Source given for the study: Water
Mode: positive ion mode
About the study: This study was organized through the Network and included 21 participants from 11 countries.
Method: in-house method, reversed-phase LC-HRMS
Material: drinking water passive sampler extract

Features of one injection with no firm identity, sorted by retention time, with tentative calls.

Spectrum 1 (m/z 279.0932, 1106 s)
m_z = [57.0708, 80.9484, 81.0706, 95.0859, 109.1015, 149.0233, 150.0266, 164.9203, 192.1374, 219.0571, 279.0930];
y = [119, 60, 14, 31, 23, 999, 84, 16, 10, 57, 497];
Best ion formula, uncertain: C18H16OP+. This spectrum alone may not be enough to confirm it. Some main peaks are unassigned, so the spectrum may be mixed.

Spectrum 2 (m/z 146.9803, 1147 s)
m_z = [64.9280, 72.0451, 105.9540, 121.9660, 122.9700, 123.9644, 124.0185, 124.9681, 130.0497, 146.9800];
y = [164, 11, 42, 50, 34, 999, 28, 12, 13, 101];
Reads as inorganic or metal-containing ion.

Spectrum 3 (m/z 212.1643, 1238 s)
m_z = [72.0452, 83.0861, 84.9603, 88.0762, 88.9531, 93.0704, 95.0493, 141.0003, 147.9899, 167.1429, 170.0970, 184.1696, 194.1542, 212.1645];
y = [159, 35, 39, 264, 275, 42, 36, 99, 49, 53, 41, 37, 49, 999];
label = ["C3H6NO+", "C6H11+", "", "C4H10NO+", "", "C7H9+", "C6H7O+", "", "", "C11H19O+ (CH3NO lost)", "", "C11H22NO+ (CO lost)", "C12H20NO+ (H2O lost)", "C12H22NO2+ precursor"]
The ion is C12H22NO2+.

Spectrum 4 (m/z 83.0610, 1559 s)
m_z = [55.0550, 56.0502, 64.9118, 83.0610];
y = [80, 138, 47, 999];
label = ["", "C3H6N+ (HCN lost)", "", "C4H7N2+ precursor"]
Best ion formula, uncertain: C4H7N2+.
Structure candidates for C4H6N2 [M+H]+, most likely first: 0.07 Fomepizole, Cc1cn[nH]c1; 0.06 1-Methylimidazole, Cn1ccnc1; 0.05 4-methylimidazole, Cc1cnc[nH]1; 0.82 not listed

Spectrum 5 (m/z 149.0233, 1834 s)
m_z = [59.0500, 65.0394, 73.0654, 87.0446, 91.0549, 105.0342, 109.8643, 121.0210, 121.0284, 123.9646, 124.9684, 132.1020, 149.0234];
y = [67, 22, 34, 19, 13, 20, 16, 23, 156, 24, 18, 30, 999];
The ion is C8H5O3+.

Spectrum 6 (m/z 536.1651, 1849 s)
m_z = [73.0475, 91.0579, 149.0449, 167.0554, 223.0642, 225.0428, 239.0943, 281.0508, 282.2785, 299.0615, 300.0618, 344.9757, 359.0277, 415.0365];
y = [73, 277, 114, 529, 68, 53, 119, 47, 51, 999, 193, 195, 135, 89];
Reads as siloxane background ion.

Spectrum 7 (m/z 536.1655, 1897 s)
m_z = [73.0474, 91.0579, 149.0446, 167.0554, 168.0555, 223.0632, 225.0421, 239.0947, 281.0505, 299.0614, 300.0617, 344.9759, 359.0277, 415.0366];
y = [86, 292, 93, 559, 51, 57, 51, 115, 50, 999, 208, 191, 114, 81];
Reads as siloxane background ion.

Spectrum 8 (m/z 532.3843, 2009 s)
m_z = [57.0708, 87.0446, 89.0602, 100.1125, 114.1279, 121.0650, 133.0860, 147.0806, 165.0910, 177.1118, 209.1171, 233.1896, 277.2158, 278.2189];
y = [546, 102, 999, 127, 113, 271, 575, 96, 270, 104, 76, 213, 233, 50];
label = ["C4H9+ (*C(C)(C)C)", "C4H7O2+", "", "", "", "C8H9O+", "", "C10H11O+", "C10H13O2+", "", "C12H17O3+", "C16H25O+ (*CCOc1ccc(C(C)(C)CC(C)(C)C)cc1)", "C18H29O2+ (*CCOCCOc1ccc(C(C)(C)CC(C)(C)C)cc1)", ""]
[M+NH4]+ of C28H50O8, probably CC(C)(C)CC(C)(C)c1ccc(OCCOCCOCCOCCOCCOCCOCCO)cc1. Class: Benzene and substituted derivatives.
Structure candidates for C28H50O8 [M+NH4]+, most likely first: 0.78 CC(C)(C)CC(C)(C)c1ccc(OCCOCCOCCOCCOCCOCCOCCO)cc1; 0.22 not listed

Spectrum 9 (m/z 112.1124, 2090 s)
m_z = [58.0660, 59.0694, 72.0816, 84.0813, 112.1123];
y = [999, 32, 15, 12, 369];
label = ["C3H8N+ (C4H6 lost)", "", "", "", "C7H14N+ precursor"]
Best ion formula, uncertain: C7H14N+. This spectrum alone may not be enough to confirm it.
Structure candidates for C7H14N [M]+, most likely first: 0.22 1,1-dimethyl-3,6-dihydro-2H-pyridin-1-ium, C[N+]1(C)CC=CCC1; 0.78 not listed

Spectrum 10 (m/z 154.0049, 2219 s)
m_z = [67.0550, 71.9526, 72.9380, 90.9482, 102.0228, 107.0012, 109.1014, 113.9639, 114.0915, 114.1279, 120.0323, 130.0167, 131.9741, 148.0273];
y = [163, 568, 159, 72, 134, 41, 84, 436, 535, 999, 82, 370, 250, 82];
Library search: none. No formula scored well.

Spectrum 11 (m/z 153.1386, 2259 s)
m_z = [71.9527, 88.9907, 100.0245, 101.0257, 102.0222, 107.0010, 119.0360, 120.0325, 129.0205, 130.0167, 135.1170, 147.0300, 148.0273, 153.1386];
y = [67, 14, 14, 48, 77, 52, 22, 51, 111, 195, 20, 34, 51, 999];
Best ion formula, uncertain: C9H17N2+.
